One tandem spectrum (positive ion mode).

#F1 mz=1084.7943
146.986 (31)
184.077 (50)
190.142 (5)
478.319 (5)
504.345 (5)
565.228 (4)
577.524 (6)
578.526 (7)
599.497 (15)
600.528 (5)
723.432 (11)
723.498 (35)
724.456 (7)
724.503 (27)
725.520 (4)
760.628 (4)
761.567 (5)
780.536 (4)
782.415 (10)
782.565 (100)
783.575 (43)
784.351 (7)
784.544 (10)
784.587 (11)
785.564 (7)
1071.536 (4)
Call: Ion formula probably C64H111NO10P+. RT 6.9 min.
Peak assignments: 724.456: C39H67NO9P+; 724.503: C44H71NO5P+; 782.565: C44H81NO8P+; 784.544: C43H79NO9P+; 784.587: C44H83NO8P+; 785.564: C44H82O9P+

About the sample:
Source given for the study: animalia
Acquired on: maXis
Preparation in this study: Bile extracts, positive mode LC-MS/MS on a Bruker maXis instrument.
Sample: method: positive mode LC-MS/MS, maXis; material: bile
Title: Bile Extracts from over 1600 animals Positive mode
